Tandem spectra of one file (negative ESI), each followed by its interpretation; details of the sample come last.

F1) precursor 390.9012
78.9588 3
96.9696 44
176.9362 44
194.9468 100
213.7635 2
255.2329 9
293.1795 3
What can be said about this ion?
Likely inorganic or metal-containing ion. (p = 0.80).

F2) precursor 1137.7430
78.9587 18 O3P-
152.9960 100 C3H6O5P-
171.0068 3
227.2023 34 C14H27O2-
281.2494 31 C18H33O2-
363.1954 10 C17H32O6P-
381.2050 3
435.2504 16 C21H40O7P-
645.4506 17 C35H66O8P-
1137.7408 30 C59H111O16P2- (precursor)
Which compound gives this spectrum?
C59H111O16P2-; most likely C59H112O16P2 as [M-H]-. No structure assigned. Likely class: Glycerophospholipids. (p = 0.77).

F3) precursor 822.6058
60.9578 11
76.9191 13
200.7783 13
305.2488 16 C20H33O2-
309.2810 49 C20H37O2-
333.2820 100
337.8029 16
456.3496 15 C29H46NO3-
665.8520 18
Which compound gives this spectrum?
Tentatively the lipid PE 42:4 (C47H86NO8P, [M-H]-). (p = 0.66).

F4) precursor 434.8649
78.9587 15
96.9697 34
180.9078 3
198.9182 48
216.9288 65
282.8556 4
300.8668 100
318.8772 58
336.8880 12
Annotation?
Likely inorganic or metal-containing ion. (p = 0.80).

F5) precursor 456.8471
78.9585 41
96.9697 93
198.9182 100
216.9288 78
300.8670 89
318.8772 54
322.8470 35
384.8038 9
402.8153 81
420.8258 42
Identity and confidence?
Likely inorganic or metal-containing ion. (p = 0.80).

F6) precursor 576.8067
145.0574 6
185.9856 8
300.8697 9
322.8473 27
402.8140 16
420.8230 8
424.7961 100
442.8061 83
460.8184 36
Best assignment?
Likely inorganic or metal-containing ion. (p = 0.80).

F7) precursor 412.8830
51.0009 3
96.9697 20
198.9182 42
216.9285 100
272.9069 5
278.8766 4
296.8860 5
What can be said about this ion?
Likely inorganic or metal-containing ion. (p = 0.80).

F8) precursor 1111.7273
78.9588 51 O3P-
96.9698 9 H2O4P-
152.9957 100 C3H6O5P-
255.2330 52 C16H31O2-
281.2487 13 C18H33O2-
381.2057 15 C17H34O7P-
405.9867 10
409.2405 11 C26H33O4-
673.4676 13 C33H70O11P-
1111.7262 33 C57H109O16P2- (precursor)
Annotation?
C57H109O16P2-; most likely C57H110O16P2 as [M-H]-. No structure assigned. (p = 0.71).

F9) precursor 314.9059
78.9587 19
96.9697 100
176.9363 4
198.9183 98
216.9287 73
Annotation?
Likely inorganic or metal-containing ion. (p = 0.80).

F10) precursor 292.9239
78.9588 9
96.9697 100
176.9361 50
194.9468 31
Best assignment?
Likely inorganic or metal-containing ion. (p = 0.80).

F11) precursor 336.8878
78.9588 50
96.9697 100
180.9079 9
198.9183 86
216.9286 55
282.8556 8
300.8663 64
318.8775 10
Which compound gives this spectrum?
Likely inorganic or metal-containing ion. (p = 0.80).

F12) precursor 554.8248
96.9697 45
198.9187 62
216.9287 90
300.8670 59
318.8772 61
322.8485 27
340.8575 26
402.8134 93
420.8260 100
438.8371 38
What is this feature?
Likely inorganic or metal-containing ion. (p = 0.80).

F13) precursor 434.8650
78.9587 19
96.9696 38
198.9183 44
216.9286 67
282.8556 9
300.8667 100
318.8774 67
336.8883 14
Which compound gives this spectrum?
Likely inorganic or metal-containing ion. (p = 0.80).

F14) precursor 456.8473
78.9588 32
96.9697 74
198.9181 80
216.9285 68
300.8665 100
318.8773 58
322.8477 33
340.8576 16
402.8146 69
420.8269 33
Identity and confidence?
Likely inorganic or metal-containing ion. (p = 0.80).

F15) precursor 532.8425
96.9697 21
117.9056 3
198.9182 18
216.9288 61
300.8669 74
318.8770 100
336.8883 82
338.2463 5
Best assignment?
Likely inorganic or metal-containing ion. (p = 0.80).

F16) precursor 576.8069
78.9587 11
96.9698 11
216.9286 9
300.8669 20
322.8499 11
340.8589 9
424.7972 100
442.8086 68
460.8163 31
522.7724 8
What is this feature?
Likely inorganic or metal-containing ion. (p = 0.80).

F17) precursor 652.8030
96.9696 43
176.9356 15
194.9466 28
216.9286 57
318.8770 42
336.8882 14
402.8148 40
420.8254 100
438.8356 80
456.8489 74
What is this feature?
Likely inorganic or metal-containing ion. (p = 0.80).

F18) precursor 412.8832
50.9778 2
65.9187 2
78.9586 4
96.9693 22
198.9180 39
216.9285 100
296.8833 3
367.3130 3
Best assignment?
Likely inorganic or metal-containing ion. (p = 0.80).

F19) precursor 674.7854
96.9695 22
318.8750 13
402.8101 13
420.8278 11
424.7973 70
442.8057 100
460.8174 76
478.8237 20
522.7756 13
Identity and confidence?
Likely inorganic or metal-containing ion. (p = 0.80).

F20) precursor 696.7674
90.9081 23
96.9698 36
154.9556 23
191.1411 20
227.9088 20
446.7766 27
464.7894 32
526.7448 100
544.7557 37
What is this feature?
Likely inorganic or metal-containing ion. (p = 0.80).

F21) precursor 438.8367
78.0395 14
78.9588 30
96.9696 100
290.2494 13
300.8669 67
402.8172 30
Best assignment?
Likely inorganic or metal-containing ion. (p = 0.80).

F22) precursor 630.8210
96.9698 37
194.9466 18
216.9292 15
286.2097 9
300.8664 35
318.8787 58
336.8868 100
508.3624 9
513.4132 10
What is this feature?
Likely inorganic or metal-containing ion. (p = 0.80).

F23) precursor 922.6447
78.9588 40 O3P-
96.9696 100 H2O4P-
109.9369 7
129.1472 7
303.3147 8
838.6764 9
Which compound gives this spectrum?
Tentatively the lipid PI-Cer 40:1;O2 (C46H90NO11P, [M+CH3COO]-). (p = 0.59).

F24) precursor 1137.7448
78.9588 14 O3P-
96.9695 19 H2O4P-
124.9905 14
152.9957 100 C3H6O5P-
255.2335 25 C16H31O2-
281.2491 28 C18H33O2-
522.8572 16
544.8796 16
920.2888 18
980.9160 19
Best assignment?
Ion formula probably C59H111O16P2-. This scan alone may not settle the call. (p = 0.73).

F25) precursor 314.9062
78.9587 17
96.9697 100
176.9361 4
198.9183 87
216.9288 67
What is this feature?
Likely inorganic or metal-containing ion. (p = 0.80).

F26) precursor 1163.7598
96.9697 7 H2O4P-
152.9959 100 C3H6O5P-
253.2180 25 C16H29O2-
255.2334 14 C16H31O2-
281.2479 45 C18H33O2-
341.9852 8
375.2884 7
435.2505 28 C21H40O7P-
671.4667 24 C37H68O8P-
1163.7556 39 C61H113O16P2- (precursor)
Annotation?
Ion formula probably C61H113O16P2-. (p = 0.53).
Possible structures for C61H114O16P2 [M-H]- (probability): CCCCCCC=CCCCCCCCC(=O)OCC(COP(=O)(O)OCC(O)COP(=O)(O)OCC(O)COC(=O)CCCCCCCC=CCCCCCCCC)OC(=O)CCCCCCCC=CCCCCCCCC: 0.08 | CCCCCCC=CCCCCCCCC(=O)OC(COC(=O)CCCCCCCC=CCCCCCCCC)COP(=O)(O)OCC(O)COP(=O)(O)OCC(O)COC(=O)CCCCCCCC=CCCCCCCCC: 0.06 | other: 0.86

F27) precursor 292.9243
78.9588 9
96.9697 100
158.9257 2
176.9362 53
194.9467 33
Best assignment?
Likely inorganic or metal-containing ion. (p = 0.80).

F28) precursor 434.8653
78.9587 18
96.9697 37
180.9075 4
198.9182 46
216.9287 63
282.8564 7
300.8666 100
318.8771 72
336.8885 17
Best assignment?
Likely inorganic or metal-containing ion. (p = 0.80).

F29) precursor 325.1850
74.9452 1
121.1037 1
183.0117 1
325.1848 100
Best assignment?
Ion formula probably C18H29O3S-.

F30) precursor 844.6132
78.9588 31 O3P-
96.9694 24 H2O4P-
152.9961 100 C3H6O5P-
222.7630 20
240.9060 20
339.3278 89 C22H43O2-
367.3594 40 C24H47O2-
475.3165 22
630.8232 19
778.4208 20
Identity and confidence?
Likely the lipid PS 40:1 (C46H88NO10P, [M-H]-). (p = 0.80).

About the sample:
Organism: Homo sapiens
Acquired on: Thermo Q Exactive Orbitrap
This injection: strain: LNCaP AI; method: negative polarity, reversed-phase C18; material: LNCaP AI cells; extract: butanol-methanol (1:1); chromatography: Reversed phase; Acquity CSH C18 (100 x 2.1mm, 1.7um)
Title: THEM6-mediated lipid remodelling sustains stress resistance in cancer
